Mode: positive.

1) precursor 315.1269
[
MZ 105.0355 INT 33 <C7H5O+>
MZ 106.0385 INT 3
MZ 149.0614 INT 100 <C9H9O2+ (loss of C9H10O3)>
MZ 150.0652 INT 11
]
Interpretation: [M+H]+ of C18H18O5; probably Diethylene glycol dibenzoate, O=C(OCCOCCOC(=O)c1ccccc1)c1ccccc1 or a near isomer. It comes off at 7.9 min.
Candidates for C18H18O5 [M+H]+, with the chance of each: 0.45 Diethylene glycol dibenzoate, O=C(OCCOCCOC(=O)c1ccccc1)c1ccccc1; 0.55 something else

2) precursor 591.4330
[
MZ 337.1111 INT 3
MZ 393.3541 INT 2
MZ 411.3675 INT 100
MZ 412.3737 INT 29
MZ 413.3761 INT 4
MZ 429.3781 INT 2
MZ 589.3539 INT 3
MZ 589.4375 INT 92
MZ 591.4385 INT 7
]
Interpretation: Tentative composition C35H59O7+. This scan alone may not settle the call. It comes off at 8.0 min.

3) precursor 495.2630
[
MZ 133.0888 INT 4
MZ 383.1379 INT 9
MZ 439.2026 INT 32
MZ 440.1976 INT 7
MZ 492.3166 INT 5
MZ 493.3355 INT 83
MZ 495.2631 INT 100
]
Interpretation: Tentative composition C30H40O4P+. This scan alone may not settle the call. It comes off at 8.0 min.

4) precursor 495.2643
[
MZ 101.0614 INT 5
MZ 251.0371 INT 9
MZ 261.1183 INT 5
MZ 265.0056 INT 5
MZ 327.0719 INT 6
MZ 383.1395 INT 10 <C22H24O4P+ (loss of C8H16)>
MZ 385.1527 INT 6 <C22H26O4P+ (loss of C8H14)>
MZ 439.1388 INT 5
MZ 439.1994 INT 46 <C26H32O4P+ (loss of C4H8)>
MZ 440.2035 INT 8
MZ 441.2169 INT 19 <C26H34O4P+ (loss of C4H6)>
MZ 493.3377 INT 56
MZ 495.2632 INT 100 <C30H40O4P+ (precursor)>
]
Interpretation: C30H40O4P+; most likely C30H39O4P as [M+H]+. No structure assigned. This scan alone may not settle the call. It comes off at 8.0 min.
Candidates for C30H39O4P [M+H]+, with the chance of each: 0.33 tris(4-tert-butylphenyl) phosphate, CC(C)(C)c1ccc(OP(=O)(Oc2ccc(C(C)(C)C)cc2)Oc2ccc(C(C)(C)C)cc2)cc1; 0.10 tris[4-(2-methylpropyl)phenyl] phosphate, CC(C)Cc1ccc(OP(=O)(Oc2ccc(CC(C)C)cc2)Oc2ccc(CC(C)C)cc2)cc1; 0.57 something else

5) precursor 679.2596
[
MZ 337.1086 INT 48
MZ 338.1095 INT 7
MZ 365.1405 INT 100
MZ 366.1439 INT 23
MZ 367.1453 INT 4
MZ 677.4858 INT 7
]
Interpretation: Tentative formulas, best first: C33H43O15+ (91% of fragment height); C31H44NaO15+ (91% of fragment height). It comes off at 8.2 min.

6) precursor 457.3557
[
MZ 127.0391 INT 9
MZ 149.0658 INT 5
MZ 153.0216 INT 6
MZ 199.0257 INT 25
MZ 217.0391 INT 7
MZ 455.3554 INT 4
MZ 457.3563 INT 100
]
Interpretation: Tentative composition C24H50NaO6+. This ion alone may not settle the call. It comes off at 8.2 min.

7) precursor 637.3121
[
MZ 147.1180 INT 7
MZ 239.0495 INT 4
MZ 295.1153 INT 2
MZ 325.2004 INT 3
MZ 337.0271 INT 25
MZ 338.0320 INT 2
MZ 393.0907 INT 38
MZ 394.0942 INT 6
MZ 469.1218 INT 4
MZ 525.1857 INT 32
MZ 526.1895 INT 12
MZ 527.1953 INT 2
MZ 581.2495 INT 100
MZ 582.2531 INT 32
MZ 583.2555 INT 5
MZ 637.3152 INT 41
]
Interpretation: Tentative formulas, best first: C29H49O15+ (96% of fragment height). Neutral losses: C4H8 to 581.2495. It comes off at 8.3 min.

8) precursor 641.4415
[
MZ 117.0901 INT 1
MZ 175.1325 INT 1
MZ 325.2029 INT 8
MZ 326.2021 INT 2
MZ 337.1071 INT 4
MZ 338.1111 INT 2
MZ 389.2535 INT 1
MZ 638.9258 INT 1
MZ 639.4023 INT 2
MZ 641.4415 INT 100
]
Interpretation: Tentative formulas, best first: C39H61O7+ (81% of fragment height). It comes off at 8.5 min.

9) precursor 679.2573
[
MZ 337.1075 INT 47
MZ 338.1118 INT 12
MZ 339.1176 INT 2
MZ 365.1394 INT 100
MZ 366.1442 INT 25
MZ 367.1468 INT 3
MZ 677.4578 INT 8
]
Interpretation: Tentative formulas, best first: C33H43O15+ (82% of fragment height). It comes off at 8.7 min.

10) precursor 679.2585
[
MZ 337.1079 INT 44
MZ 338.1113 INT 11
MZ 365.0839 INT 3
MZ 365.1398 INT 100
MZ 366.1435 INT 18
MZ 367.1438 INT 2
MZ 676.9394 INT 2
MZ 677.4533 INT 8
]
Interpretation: Tentative formulas, best first: C33H43O15+ (85% of fragment height); C31H44NaO15+ (85% of fragment height). It comes off at 8.7 min.

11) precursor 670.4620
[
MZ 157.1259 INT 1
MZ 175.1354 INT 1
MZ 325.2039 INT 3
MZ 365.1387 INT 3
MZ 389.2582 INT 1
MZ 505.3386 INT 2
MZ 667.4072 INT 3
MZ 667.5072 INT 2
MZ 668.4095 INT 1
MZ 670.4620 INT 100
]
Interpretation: Tentative composition C38H65NNaO7+. This ion alone may not settle the call. It comes off at 8.7 min.

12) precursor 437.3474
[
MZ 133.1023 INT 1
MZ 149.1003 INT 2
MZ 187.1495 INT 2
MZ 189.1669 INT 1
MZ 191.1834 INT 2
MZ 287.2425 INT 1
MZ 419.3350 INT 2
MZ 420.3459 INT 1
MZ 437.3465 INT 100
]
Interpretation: The ion is C30H45O2+. This scan alone may not settle the call. It comes off at 8.9 min.

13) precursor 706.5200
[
MZ 59.0522 INT 11
MZ 87.0457 INT 26 <C4H7O2+>
MZ 99.0825 INT 21 <C6H11O+>
MZ 108.0865 INT 54
MZ 115.0756 INT 38 <C6H11O2+>
MZ 117.0917 INT 94 <C6H13O2+>
MZ 137.1077 INT 28
MZ 157.1230 INT 42 <C9H17O2+>
MZ 158.1268 INT 8
MZ 159.1393 INT 12 <C9H19O2+>
MZ 166.1287 INT 20
MZ 175.1336 INT 65 <C9H19O3+>
MZ 233.1757 INT 20
MZ 309.2288 INT 8
MZ 365.1389 INT 100
MZ 366.1431 INT 21
MZ 367.2754 INT 9
MZ 703.5378 INT 11
]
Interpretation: Tentative composition C41H73NO6P+. This ion alone may not settle the call. It comes off at 9.2 min.

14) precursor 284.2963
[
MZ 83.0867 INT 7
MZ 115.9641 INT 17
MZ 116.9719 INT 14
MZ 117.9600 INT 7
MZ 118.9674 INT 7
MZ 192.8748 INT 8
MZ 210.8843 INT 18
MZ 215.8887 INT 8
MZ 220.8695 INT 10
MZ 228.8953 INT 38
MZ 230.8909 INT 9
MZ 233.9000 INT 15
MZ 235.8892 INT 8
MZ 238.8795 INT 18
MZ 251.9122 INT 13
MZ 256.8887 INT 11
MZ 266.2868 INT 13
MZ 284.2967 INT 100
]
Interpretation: Likely inorganic or metal-containing ion. It comes off at 9.2 min.

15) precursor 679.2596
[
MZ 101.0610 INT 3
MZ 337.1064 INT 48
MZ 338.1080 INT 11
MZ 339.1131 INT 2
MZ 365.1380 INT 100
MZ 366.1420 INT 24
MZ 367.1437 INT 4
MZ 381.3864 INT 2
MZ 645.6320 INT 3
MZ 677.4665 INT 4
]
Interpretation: Tentative formulas, best first: C33H43O15+ (82% of fragment height); C31H44NaO15+ (86% of fragment height). It comes off at 9.3 min.

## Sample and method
Organism: Homo sapiens
Instrument: maXis
Preparation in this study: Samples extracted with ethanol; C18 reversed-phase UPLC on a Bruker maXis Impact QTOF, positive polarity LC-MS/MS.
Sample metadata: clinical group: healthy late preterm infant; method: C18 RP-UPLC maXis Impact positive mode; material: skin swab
